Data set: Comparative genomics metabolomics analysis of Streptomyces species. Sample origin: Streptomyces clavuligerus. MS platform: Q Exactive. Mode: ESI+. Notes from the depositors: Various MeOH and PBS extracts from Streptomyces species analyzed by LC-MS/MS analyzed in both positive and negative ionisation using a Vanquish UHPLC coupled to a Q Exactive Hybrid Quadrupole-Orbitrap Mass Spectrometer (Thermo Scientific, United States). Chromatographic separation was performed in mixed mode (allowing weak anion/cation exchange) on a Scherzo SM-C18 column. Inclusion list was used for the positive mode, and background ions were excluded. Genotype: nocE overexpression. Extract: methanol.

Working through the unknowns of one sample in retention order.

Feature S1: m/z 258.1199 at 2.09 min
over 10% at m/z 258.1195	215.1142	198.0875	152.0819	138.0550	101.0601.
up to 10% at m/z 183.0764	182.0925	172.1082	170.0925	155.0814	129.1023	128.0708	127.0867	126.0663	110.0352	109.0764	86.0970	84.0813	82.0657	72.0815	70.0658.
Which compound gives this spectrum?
Neutral losses: HNCO to 215.1142. Candidate ion formulas, none certain: C9H16N5O4+, score 0.58. If right, neutral C9H15N5O4, [M+H]+. Under C9H16N5O4+: fragments: 215.1142 C8H15N4O3+, 198.0875 C8H12N3O3+, 182.0925 C8H12N3O2+, 172.1082 C7H14N3O2+, 170.0925 C7H12N3O2+, 155.0814 C7H11N2O2+, 152.0819 C7H10N3O+, 138.0550 C7H8NO2+, 129.1023 C6H13N2O+, 128.0708 C6H10NO2+, 127.0867 C6H11N2O+, 126.0663 C5H8N3O+, 110.0352 C4H4N3O+, 109.0764 C6H9N2+, 101.0601 C5H9O2+, 86.0970 C5H12N+, 82.0657 C5H8N+, 72.0815 C4H10N+, 70.0658 C4H8N+. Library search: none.

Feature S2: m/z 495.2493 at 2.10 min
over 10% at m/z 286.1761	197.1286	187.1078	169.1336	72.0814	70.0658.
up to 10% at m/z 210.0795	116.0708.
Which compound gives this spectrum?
By mass alone: 169.1336 C9H17N2O+, 72.0814 C4H10N+, 70.0658 C4H8N+. Candidate ion formulas, none certain: C23H40N2NaO6S+, score 0.22. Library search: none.

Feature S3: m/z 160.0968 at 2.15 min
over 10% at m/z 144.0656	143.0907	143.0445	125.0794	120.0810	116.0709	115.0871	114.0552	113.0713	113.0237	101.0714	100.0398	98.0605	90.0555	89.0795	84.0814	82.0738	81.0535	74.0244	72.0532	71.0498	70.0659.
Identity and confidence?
Ion C7H14NO3+, likely [M+H]+ of C7H13NO3; structure open. Estimated probability 0.77.
Peak assignments: 144.0656: C6H10NO3+ (CH4 lost); 116.0709: C5H10NO2+ (C2H4O lost); 114.0552: C5H8NO2+ (C2H6O lost); 100.0398: C4H6NO2+ (C3H8O lost); 98.0605: C5H8NO+ (C2H6O2 lost); 90.0555: C3H8NO2+ (C4H6O lost); 84.0814: C5H10N+ (C2H4O3 lost); 74.0244: C2H4NO2+ (C5H10O lost); 71.0498: C4H7O+ (C3H7NO2 lost); 70.0659: C4H8N+ (C3H6O3 lost)

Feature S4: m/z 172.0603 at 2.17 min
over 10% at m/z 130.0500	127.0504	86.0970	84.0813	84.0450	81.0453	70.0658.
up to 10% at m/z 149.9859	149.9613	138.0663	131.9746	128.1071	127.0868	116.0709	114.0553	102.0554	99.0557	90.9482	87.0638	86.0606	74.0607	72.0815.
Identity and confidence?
Ion formula probably C7H10NO4+. Much of the strong signal is not assigned to this ion.

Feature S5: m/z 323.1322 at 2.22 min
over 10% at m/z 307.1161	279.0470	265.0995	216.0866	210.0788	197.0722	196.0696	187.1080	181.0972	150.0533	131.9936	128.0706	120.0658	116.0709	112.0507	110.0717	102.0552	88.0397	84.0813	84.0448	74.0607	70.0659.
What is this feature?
By mass alone: 128.0706 C6H10NO2+, 120.0658 C4H10NO3+, 116.0709 C5H10NO2+, 112.0507 C4H6N3O+, 110.0717 C5H8N3+, 102.0552 C4H8NO2+, 88.0397 C3H6NO2+, 84.0813 C5H10N+, 84.0448 C4H6NO+, 74.0607 C3H8NO+. No formula scored well. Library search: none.

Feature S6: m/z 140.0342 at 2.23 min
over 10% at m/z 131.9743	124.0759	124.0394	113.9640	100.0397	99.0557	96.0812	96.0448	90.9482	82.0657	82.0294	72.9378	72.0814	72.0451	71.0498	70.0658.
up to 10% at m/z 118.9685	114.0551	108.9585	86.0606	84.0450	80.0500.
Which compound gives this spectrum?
Ion formula probably C6H6NO3+. Much of the strong signal is not assigned to this ion.

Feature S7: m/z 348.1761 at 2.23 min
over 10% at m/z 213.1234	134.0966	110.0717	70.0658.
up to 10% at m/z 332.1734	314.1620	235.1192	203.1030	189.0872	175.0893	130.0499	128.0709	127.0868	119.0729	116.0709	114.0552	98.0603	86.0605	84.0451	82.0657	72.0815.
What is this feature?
Ion C14H26N3O7+, likely [M+H]+ of C14H25N3O7; structure open. This scan alone may not settle the call. Estimated probability 0.82.
Peak assignments: 213.1234: C10H17N2O3+ (C4H9NO4 lost); 134.0966: C9H12N+; 127.0868: C6H11N2O+; 116.0709: C5H10NO2+; 110.0717: C5H8N3+; 70.0658: C4H8N+

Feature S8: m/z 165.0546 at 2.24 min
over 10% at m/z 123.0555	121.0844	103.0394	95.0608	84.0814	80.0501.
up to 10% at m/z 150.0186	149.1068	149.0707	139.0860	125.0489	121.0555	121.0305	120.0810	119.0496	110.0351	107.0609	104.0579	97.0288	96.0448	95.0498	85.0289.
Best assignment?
By mass alone: 123.0555 C6H7N2O+, 95.0608 C5H7N2+. No formula scored well. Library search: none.

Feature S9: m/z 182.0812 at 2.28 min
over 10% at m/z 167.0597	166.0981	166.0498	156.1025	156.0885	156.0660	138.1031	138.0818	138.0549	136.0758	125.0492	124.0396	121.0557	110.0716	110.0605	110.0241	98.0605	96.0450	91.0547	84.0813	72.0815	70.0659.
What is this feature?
Ion C9H12NO3+, likely [M+H]+ of C9H11NO3; structure open. Estimated probability 0.94.
Peak assignments: 166.0498: C8H8NO3+ (CH4 lost); 156.0660: C7H10NO3+ (C2H2 lost); 138.0549: C7H8NO2+ (C2H4O lost); 136.0758: C8H10NO+ (CH2O2 lost); 124.0396: C6H6NO2+ (C3H6O lost); 110.0605: C6H8NO+ (C3H4O2 lost); 110.0241: C5H4NO2+ (C4H8O lost); 98.0605: C5H8NO+ (C4H4O2 lost); 96.0450: C5H6NO+ (C4H6O2 lost); 91.0547: C7H7+ (C2H5NO3 lost); 84.0813: C5H10N+ (C4H2O3 lost); 70.0659: C4H8N+ (C5H4O3 lost)

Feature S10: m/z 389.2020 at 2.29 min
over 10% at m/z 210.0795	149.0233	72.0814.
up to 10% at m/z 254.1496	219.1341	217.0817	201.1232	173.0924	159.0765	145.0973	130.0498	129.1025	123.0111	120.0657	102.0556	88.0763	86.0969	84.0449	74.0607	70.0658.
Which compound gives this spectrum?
By mass alone: 129.1025 C6H13N2O+, 72.0814 C4H10N+. No formula scored well. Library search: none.

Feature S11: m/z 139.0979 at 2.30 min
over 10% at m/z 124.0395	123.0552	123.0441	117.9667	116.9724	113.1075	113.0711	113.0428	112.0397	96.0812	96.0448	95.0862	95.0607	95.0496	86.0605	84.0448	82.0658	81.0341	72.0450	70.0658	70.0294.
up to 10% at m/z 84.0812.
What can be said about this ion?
Composition C6H11N4+; not identified further. This scan alone may not settle the call. Much of the strong signal is not assigned to this ion.

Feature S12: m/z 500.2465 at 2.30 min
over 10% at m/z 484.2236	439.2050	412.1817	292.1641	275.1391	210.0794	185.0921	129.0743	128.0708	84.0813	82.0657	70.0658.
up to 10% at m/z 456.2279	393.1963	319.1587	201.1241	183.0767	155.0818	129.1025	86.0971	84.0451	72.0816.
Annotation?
By mass alone: 155.0818 C7H11N2O2+, 129.1025 C6H13N2O+, 128.0708 C6H10NO2+, 86.0971 C5H12N+, 84.0813 C5H10N+, 84.0451 C4H6NO+, 82.0657 C5H8N+. No formula scored well. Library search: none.

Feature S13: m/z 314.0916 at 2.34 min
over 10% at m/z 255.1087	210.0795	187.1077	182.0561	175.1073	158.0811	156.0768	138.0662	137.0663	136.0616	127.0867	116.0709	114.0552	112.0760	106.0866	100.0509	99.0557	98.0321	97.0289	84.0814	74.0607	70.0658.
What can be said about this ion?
Tentatively 5'-Deoxy-5'-(methylsulfinyl)adenosine, C[S+]([O-])CC1OC(n2cnc3c(N)ncnc32)C(O)C1O (C11H15N5O4S, [M+H]+). Likely class: 5'-deoxyribonucleosides. This scan alone may not settle the call. Estimated probability 0.66.
Possible structures for C11H15N5O4S [M+H]+ (probability): 5'-Deoxy-5'-(methylsulfinyl)adenosine, C[S+]([O-])CC1OC(n2cnc3c(N)ncnc32)C(O)C1O: 66%; none of these: 34%
Peak assignments: 255.1087: C10H15N4O4+ (CHNS lost); 187.1077: C8H15N2O3+ (C3HN3OS lost); 182.0561: C7H8N3O3+ (C4H8N2OS lost); 158.0811: C7H12NO3+ (C4H4N4OS lost); 156.0768: C6H10N3O2+ (C5H6N2O2S lost); 138.0662: C6H8N3O+ (C5H8N2O3S lost); 127.0867: C6H11N2O+ (C5H5N3O3S lost); 116.0709: C5H10NO2+ (C6H6N4O2S lost); 114.0552: C5H8NO2+; 112.0760: C6H10NO+; 106.0866: C4H12NO2+; 100.0509: C3H6N3O+; 99.0557: C4H7N2O+; 97.0289: C5H5O2+; 84.0814: C5H10N+; 74.0607: C3H8NO+; 70.0658: C4H8N+

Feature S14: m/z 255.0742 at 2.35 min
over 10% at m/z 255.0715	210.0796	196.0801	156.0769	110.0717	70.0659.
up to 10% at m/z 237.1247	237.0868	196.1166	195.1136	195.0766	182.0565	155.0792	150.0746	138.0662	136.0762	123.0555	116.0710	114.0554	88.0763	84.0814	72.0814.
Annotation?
By mass alone: 156.0769 C6H10N3O2+, 138.0662 C6H8N3O+, 123.0555 C6H7N2O+, 110.0717 C5H8N3+, 84.0814 C5H10N+. No formula scored well. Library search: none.

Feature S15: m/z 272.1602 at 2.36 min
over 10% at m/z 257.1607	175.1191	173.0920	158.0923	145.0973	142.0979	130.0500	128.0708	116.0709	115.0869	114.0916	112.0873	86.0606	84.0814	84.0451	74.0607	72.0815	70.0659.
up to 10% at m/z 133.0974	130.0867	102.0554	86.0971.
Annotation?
Ion formula probably C12H22N3O4+. This spectrum alone may not be enough to confirm it. Estimated probability 0.73.
Peak assignments: 173.0920: C7H13N2O3+ (C5H9NO lost); 158.0923: C6H12N3O2+ (C6H10O2 lost); 145.0973: C6H13N2O2+ (C6H9NO2 lost); 142.0979: C6H12N3O+ (C6H10O3 lost); 133.0974: C5H13N2O2+ (C7H9NO2 lost); 130.0867: C6H12NO2+ (C6H10N2O2 lost); 130.0500: C5H8NO3+ (C7H14N2O lost); 128.0708: C6H10NO2+ (C6H12N2O2 lost); 116.0709: C5H10NO2+ (C7H12N2O2 lost); 115.0869: C5H11N2O+ (C7H11NO3 lost); 114.0916: C6H12NO+ (C6H10N2O3 lost); 112.0873: C5H10N3+ (C7H12O4 lost); 102.0554: C4H8NO2+ (C8H14N2O2 lost); 86.0971: C5H12N+ (C7H10N2O4 lost); 86.0606: C4H8NO+ (C8H14N2O3 lost); 84.0814: C5H10N+ (C7H12N2O4 lost); 84.0451: C4H6NO+ (C8H16N2O3 lost); 74.0607: C3H8NO+ (C9H14N2O3 lost); 72.0815: C4H10N+; 70.0659: C4H8N+

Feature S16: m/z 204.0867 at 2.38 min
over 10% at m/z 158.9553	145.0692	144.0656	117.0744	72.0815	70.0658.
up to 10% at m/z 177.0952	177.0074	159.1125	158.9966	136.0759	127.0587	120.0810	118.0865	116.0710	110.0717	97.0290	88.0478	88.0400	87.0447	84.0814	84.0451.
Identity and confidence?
Ion C8H14NO5+, likely [M+H]+ of C8H13NO5; structure open. Much of the strong signal is not assigned to this ion.

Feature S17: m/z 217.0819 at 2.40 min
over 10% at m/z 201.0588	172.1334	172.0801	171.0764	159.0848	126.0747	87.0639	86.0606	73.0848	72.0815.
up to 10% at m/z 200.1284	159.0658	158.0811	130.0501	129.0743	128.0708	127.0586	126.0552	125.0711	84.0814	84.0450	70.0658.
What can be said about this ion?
Composition C8H13N2O5+; not identified further. This scan alone may not settle the call. Much of the strong signal is not assigned to this ion.

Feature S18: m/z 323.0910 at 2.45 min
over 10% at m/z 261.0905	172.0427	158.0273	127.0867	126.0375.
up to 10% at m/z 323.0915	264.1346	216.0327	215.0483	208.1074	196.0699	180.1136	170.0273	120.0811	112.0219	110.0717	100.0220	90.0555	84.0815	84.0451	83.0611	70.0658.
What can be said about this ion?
By mass alone: 127.0867 C6H11N2O+, 90.0555 C3H8NO2+, 84.0815 C5H10N+. Candidate ion formulas, none certain: C11H19N2O7S+, score 0.18. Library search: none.

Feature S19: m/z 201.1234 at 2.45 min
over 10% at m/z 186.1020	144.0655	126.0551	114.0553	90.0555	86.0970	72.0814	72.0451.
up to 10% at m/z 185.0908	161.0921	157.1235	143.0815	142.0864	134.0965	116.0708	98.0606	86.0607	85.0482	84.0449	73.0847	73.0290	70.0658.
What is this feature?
Ion formula probably C9H17N2O3+. Estimated probability 0.89.
Peak assignments: 161.0921: C6H13N2O3+ (C3H4 lost); 144.0655: C6H10NO3+ (C3H7N lost); 143.0815: C6H11N2O2+ (C3H6O lost); 142.0864: C7H12NO2+ (C2H5NO lost); 126.0551: C6H8NO2+ (C3H9NO lost); 114.0553: C5H8NO2+ (C4H9NO lost); 90.0555: C3H8NO2+ (C6H9NO lost); 86.0970: C5H12N+ (C4H5NO3 lost); 84.0449: C4H6NO+ (C5H11NO2 lost); 72.0814: C4H10N+ (C5H7NO3 lost); 72.0451: C3H6NO+ (C6H11NO2 lost); 70.0658: C4H8N+ (C5H9NO3 lost)

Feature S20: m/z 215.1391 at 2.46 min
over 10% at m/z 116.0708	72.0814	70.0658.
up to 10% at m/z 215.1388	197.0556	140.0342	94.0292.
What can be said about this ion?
[M+H]+ of C10H18N2O3; probably Valylproline, CC(C)C(N)C(=O)N1CCCC1C(=O)O or a near isomer. Likely class: Carboxylic acids and derivatives. Estimated probability 0.76.
Possible structures for C10H18N2O3 [M+H]+ (probability): Valylproline, CC(C)C(N)C(=O)N1CCCC1C(=O)O: 76%; none of these: 24%
Peak assignments: 215.1388: C10H19N2O3+ precursor; 116.0708: C5H10NO2+ (C5H9NO lost); 72.0814: C4H10N+ (C6H9NO3 lost); 70.0658: C4H8N+ (C6H11NO3 lost)

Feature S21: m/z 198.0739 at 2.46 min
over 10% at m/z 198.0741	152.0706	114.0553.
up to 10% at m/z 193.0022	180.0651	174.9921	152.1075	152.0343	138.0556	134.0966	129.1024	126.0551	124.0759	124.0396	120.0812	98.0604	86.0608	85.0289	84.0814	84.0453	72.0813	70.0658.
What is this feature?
Ion C7H13NNaO4+, likely [M+Na]+ of C7H13NO4; structure open. This scan alone may not settle the call. Estimated probability 0.77.
Peak assignments: 198.0741: C7H13NNaO4+ precursor; 138.0556: C7H8NO2+ (H5NaO2 lost); 126.0551: C6H8NO2+ (CH5NaO2 lost); 124.0759: C7H10NO+ (H3NaO3 lost); 124.0396: C6H6NO2+ (CH7NaO2 lost); 114.0553: C5H8NO2+ (C2H5NaO2 lost); 98.0604: C5H8NO+ (C2H5NaO3 lost); 86.0608: C4H8NO+ (C3H5NaO3 lost); 85.0289: C4H5O2+ (C3H8NNaO2 lost); 84.0814: C5H10N+ (C2H3NaO4 lost); 84.0453: C4H6NO+ (C3H7NaO3 lost); 72.0813: C4H10N+ (C3H3NaO4 lost); 70.0658: C4H8N+ (C3H5NaO4 lost)

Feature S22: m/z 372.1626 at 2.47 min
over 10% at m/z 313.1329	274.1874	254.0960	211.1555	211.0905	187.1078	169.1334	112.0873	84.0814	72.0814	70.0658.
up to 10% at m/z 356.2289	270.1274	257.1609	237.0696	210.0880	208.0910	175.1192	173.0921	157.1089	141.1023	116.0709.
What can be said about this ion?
Neutral losses: H3PO4 to 274.1874. By mass alone: 173.0921 C7H13N2O3+, 157.1089 C6H13N4O+, 141.1023 C7H13N2O+, 116.0709 C5H10NO2+, 112.0873 C5H10N3+, 84.0814 C5H10N+, 72.0814 C4H10N+. No formula scored well. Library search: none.
